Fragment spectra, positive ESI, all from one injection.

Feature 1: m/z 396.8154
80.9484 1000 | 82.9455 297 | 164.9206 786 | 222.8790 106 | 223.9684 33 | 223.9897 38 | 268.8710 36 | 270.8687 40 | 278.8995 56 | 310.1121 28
Likely inorganic or metal-containing ion. RT 0.8 min.

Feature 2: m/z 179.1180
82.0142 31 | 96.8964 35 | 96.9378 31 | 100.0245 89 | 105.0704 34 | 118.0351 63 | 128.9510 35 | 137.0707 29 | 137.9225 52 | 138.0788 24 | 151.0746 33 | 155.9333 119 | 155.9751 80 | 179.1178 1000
Tentative composition C10H15N2O+. The call may need more than this one scan. RT 1.1 min.

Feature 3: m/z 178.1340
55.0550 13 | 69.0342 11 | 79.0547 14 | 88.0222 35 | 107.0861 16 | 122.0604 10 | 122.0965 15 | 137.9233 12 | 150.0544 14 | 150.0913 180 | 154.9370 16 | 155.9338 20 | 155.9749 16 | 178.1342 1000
Fragments with one fitting formula: 122.0965 C8H12N+, 107.0861 C8H11+, 79.0547 C6H7+. Formula: undetermined. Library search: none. RT 1.9 min.

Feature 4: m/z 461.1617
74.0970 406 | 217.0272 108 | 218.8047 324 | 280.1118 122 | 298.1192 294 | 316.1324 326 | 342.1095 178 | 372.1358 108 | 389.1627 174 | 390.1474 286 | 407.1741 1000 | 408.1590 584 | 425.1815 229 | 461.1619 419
Fragments with one fitting formula: 74.0970 C4H12N+. Formula: undetermined. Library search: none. RT 2.8 min.

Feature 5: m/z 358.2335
69.0706 168 "C5H9+" | 74.0971 800 "C4H12N+" | 83.0861 672 "C6H11+" | 86.0970 536 "C5H12N+" | 100.0400 164 "C4H6NO2+" | 100.1126 197 "C6H14N+" | 111.0445 163 "C6H7O2+" | 128.0706 187 "C6H10NO2+" | 128.1072 1000 "C7H14NO+" | 168.1380 178 "C10H18NO+" | 182.1176 502 "C10H16NO2+" | 196.1336 420 "C11H18NO2+" | 214.1439 826 "C11H20NO3+" | 255.1703 551 "C13H23N2O3+"
Likely formula C17H31N3O5 ([M+H]+, ion C17H32N3O5+). A better scan would help confirm this. RT 3.4 min.

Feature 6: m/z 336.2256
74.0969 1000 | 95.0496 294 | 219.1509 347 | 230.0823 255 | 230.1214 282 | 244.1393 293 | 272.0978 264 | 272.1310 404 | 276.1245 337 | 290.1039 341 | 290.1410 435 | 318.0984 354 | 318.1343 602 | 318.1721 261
Fragments with one fitting formula: 95.0496 C6H7O+, 74.0969 C4H12N+. Formula: undetermined. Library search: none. RT 3.7 min.

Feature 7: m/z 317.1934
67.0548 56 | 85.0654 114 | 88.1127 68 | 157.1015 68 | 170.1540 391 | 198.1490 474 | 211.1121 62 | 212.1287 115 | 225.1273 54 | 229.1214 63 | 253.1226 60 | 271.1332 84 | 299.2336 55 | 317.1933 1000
Tentative composition C14H30NaO6+. Another ion of the same compound would help confirm this. RT 4.1 min.

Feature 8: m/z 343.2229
74.0969 118 "C4H12N+" | 83.0496 94 "C5H7O+" | 86.0970 106 "C5H12N+" | 88.1127 121 "C5H14N+" | 100.1123 247 "C6H14N+" | 111.0445 545 "C6H7O2+" | 128.0710 315 "C6H10NO2+" | 170.1541 686 "C10H20NO+" | 182.1534 105 | 198.1490 1000 "C11H20NO2+" | 210.1494 143 "C12H20NO2+" | 217.9845 96 | 238.1075 102 | 297.1484 115
Likely formula C17H30N2O5 ([M+H]+, ion C17H31N2O5+). RT 4.8 min.

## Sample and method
Source given for the study: environmental samples
Instrument: Q Exactive
Method: LC-MS/MS positive mode, Q Exactive
Setting: shipboard incubation experiment
Material: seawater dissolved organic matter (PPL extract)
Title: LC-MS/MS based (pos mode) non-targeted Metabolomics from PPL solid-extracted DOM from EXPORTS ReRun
Keywords: dom, EXPORTS, Marine Metabolomics
